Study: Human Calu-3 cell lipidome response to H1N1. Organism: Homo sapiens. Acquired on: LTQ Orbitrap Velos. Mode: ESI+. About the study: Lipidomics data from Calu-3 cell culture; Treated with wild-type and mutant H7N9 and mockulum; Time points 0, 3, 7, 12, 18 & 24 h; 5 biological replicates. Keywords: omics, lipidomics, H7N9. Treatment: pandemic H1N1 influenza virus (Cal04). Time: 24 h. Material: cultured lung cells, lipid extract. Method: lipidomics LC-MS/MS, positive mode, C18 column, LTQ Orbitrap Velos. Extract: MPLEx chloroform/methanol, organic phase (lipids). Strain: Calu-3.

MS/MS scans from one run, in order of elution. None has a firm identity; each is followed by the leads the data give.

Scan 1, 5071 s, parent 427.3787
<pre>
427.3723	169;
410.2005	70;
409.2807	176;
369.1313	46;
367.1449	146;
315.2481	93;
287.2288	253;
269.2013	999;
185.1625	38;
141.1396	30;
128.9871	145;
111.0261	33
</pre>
The ion is C26H51O4+. A better scan would help confirm this. Much of the strong signal is not assigned to this ion.

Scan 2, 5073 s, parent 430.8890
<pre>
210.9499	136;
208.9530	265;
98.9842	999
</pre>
Likely inorganic or metal-containing ion. Estimated probability 0.80.

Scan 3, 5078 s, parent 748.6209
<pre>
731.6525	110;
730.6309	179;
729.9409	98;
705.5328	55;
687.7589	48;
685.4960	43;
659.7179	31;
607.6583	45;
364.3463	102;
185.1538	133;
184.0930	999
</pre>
Tentative composition C42H87NO7P+. A better scan would help confirm this.

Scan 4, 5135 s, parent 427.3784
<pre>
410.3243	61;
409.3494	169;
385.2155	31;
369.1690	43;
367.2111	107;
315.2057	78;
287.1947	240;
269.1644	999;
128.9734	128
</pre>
The ion is C26H51O4+. A better scan would help confirm this. Much of the strong signal is not assigned to this ion.

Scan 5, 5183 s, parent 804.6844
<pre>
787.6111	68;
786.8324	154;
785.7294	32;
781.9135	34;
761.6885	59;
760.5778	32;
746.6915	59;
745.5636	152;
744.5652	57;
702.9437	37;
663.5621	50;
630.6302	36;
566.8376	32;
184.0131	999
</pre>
Tentative composition C46H95NO7P+. A better scan would help confirm this. Estimated probability 0.71.

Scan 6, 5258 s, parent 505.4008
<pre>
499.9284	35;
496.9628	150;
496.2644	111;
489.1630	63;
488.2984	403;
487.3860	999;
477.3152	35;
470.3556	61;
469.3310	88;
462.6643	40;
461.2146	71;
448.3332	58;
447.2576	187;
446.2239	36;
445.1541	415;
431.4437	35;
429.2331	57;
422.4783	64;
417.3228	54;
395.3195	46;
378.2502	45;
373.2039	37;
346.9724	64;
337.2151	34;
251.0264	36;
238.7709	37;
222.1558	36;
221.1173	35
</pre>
Tentative composition C30H53N2O4+.

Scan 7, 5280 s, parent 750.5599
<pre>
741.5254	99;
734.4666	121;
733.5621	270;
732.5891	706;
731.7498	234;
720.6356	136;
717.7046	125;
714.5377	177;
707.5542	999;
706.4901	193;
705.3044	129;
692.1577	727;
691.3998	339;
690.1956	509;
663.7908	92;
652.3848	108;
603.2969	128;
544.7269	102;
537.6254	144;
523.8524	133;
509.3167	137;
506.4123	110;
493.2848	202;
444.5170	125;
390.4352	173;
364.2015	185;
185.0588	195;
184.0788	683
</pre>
Neutral losses: 2 H2O to 714.5377, HNCO to 707.5542.

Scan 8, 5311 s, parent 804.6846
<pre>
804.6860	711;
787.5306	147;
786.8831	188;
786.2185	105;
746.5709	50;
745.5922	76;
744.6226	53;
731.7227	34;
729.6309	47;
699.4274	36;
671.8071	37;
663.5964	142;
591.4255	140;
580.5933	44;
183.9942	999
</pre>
Tentative composition C46H95NO7P+. A better scan would help confirm this.

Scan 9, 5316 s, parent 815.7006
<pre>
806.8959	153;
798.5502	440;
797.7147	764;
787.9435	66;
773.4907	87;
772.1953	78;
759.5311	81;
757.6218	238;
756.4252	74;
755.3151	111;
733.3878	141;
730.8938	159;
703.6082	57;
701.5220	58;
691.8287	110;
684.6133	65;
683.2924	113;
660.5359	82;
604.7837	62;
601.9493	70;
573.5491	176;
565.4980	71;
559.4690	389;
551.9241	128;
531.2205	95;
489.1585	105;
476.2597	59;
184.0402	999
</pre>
Tentative composition C47H96N2O6P+.

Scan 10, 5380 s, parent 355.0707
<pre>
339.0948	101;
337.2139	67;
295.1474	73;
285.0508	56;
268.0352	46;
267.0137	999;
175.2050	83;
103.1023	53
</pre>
Likely siloxane background ion. A better scan would help confirm this. Estimated probability 0.93.

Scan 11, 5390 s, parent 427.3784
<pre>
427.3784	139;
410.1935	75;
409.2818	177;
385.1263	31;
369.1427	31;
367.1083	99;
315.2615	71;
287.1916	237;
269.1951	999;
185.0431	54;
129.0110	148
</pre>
The ion is C26H51O4+. A better scan would help confirm this. Much of the strong signal is not assigned to this ion.

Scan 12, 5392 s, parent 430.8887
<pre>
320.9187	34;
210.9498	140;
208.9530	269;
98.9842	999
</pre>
Likely inorganic or metal-containing ion. Estimated probability 0.80.

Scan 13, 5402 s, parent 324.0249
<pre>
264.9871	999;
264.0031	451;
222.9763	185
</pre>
Neutral losses: C2H4O2 to 264.0031. Candidate ion formulas, none certain: C8H16KNO8P+, score 0.08.
